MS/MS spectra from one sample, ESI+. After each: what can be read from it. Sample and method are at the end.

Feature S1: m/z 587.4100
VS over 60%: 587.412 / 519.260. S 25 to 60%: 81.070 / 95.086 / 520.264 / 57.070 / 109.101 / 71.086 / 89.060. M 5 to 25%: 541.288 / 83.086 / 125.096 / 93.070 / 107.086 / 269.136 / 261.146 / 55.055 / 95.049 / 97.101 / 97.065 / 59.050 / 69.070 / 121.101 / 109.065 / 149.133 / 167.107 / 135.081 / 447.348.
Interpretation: The ion is C30H60NaO9+. This ion alone may not settle the call. Confidence 0.90. tR 5.2 min.
Peaks:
55.055: C4H7+
57.070: C4H9+
59.050: C3H7O+
69.070: C5H9+
71.086: C5H11+
81.070: C6H9+
83.086: C6H11+
89.060: C4H9O2+
93.070: C7H9+
95.049: C6H7O+
95.086: C7H11+
97.065: C6H9O+
97.101: C7H13+
107.086: C8H11+
109.065: C7H9O+
109.101: C8H13+
149.133: C11H17+
167.107: C10H15O2+
269.136: C12H22NaO5+
447.348: C28H47O4+ (C2H13NaO5 lost)
587.412: precursor

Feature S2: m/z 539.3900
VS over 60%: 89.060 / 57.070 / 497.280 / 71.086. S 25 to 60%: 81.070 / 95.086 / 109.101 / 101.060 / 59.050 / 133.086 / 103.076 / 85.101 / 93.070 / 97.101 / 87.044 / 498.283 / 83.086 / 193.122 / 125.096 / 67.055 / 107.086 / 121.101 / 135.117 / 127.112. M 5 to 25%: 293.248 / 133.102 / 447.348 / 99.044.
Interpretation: Low-mass fragments fit 135.117 C10H15+, 109.101 C8H13+, 107.086 C8H11+, 97.101 C7H13+, 95.086 C7H11+, 93.070 C7H9+, 89.060 C4H9O2+, 87.044 C4H7O2+, 85.101 C6H13+, 83.086 C6H11+, 81.070 C6H9+, 71.086 C5H11+, 67.055 C5H7+, 59.050 C3H7O+, 57.070 C4H9+. Often a marker: 89.060 (polyethylene glycol unit); isomers are possible. No confident formula. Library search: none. tR 5.1 min.

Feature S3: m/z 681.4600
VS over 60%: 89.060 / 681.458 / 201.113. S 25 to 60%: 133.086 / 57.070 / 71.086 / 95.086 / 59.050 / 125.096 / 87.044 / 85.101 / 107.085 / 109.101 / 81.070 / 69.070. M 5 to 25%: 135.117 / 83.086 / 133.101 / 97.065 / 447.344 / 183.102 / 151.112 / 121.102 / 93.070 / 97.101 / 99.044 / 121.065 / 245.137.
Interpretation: Tentative composition C36H66NaO10+. This ion alone may not settle the call. Confidence 0.68. tR 4.9 min.
Peaks:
57.070: C4H9+
59.050: C3H7O+
69.070: C5H9+
71.086: C5H11+
81.070: C6H9+
83.086: C6H11+
85.101: C6H13+
87.044: C4H7O2+
93.070: C7H9+
95.086: C7H11+
97.065: C6H9O+
97.101: C7H13+
99.044: C5H7O2+
107.085: C8H11+
109.101: C8H13+
121.065: C8H9O+
135.117: C10H15+
151.112: C10H15O+
183.102: C10H15O3+
201.113: C10H17O4+
447.344: C26H48NaO4+
681.458: precursor

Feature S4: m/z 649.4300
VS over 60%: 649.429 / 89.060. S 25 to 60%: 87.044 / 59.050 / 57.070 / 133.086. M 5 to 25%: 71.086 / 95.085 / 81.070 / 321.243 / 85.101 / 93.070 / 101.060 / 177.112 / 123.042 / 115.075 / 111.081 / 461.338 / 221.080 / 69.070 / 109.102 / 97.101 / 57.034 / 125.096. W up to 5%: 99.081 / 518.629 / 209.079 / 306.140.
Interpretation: Low-mass fragments fit 111.081 C7H11O+, 109.102 C8H13+, 97.101 C7H13+, 95.085 C7H11+, 93.070 C7H9+, 89.060 C4H9O2+, 87.044 C4H7O2+, 85.101 C6H13+, 81.070 C6H9+, 71.086 C5H11+, 69.070 C5H9+, 59.050 C3H7O+, 57.070 C4H9+, 57.034 C3H5O+. Often a marker: 89.060 (polyethylene glycol unit); isomers are possible. Candidate ion formulas, none certain: C37H61O9+ 0.36. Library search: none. tR 5.5 min.

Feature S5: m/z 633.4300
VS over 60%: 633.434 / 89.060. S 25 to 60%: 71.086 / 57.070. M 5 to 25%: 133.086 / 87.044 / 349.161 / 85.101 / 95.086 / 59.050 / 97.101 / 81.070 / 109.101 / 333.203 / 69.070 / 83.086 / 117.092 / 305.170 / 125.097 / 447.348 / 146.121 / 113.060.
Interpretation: Low-mass fragments fit 117.092 C6H13O2+, 109.101 C8H13+, 97.101 C7H13+, 95.086 C7H11+, 89.060 C4H9O2+, 87.044 C4H7O2+, 85.101 C6H13+, 83.086 C6H11+, 81.070 C6H9+, 71.086 C5H11+, 69.070 C5H9+, 59.050 C3H7O+, 57.070 C4H9+. Often a marker: 89.060 (polyethylene glycol unit); isomers are possible. No confident formula. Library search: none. tR 5.5 min.

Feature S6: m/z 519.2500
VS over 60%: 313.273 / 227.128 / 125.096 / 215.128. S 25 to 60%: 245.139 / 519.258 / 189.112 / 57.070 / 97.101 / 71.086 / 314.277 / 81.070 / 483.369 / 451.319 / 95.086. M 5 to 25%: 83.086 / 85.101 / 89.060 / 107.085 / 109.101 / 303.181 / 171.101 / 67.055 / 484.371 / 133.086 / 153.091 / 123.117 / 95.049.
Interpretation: Low-mass fragments fit 123.117 C9H15+, 109.101 C8H13+, 107.085 C8H11+, 97.101 C7H13+, 95.086 C7H11+, 89.060 C4H9O2+, 85.101 C6H13+, 83.086 C6H11+, 81.070 C6H9+, 71.086 C5H11+, 67.055 C5H7+, 57.070 C4H9+. Often a marker: 89.060 (polyethylene glycol unit); isomers are possible. No confident formula. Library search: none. tR 5.2 min.

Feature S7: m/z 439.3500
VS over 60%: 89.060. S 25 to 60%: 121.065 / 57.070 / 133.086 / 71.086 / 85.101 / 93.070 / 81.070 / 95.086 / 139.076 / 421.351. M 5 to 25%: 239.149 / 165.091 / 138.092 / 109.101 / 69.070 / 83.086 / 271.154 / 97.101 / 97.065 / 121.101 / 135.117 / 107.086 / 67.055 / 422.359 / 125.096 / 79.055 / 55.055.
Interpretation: Low-mass fragments fit 135.117 C10H15+, 109.101 C8H13+, 107.086 C8H11+, 97.101 C7H13+, 95.086 C7H11+, 93.070 C7H9+, 89.060 C4H9O2+, 85.101 C6H13+, 83.086 C6H11+, 81.070 C6H9+, 79.055 C6H7+, 71.086 C5H11+, 69.070 C5H9+, 67.055 C5H7+, 57.070 C4H9+, 55.055 C4H7+. Often a marker: 89.060 (polyethylene glycol unit); isomers are possible. No confident formula. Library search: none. tR 5.0 min.

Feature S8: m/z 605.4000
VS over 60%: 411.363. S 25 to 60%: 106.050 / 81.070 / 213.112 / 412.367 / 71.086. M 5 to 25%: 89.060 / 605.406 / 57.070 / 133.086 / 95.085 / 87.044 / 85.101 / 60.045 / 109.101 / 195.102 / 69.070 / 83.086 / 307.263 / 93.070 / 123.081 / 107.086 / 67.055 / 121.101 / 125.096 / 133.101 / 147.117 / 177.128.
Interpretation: Low-mass fragments fit 147.117 C11H15+, 109.101 C8H13+, 107.086 C8H11+, 106.050 C3H8NO3+, 95.085 C7H11+, 93.070 C7H9+, 89.060 C4H9O2+, 87.044 C4H7O2+, 85.101 C6H13+, 83.086 C6H11+, 81.070 C6H9+, 71.086 C5H11+, 69.070 C5H9+, 67.055 C5H7+, 60.045 C2H6NO+, 57.070 C4H9+. Often a marker: 89.060 (polyethylene glycol unit); isomers are possible. No confident formula. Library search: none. tR 5.0 min.

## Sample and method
Sample origin: Homo sapiens
Instrument: Q Exactive
Sample metadata: time: day 3; method: C18 reverse phase, positive ESI, Q Exactive; material: colostrum; extract: ethanol-water (9:1)
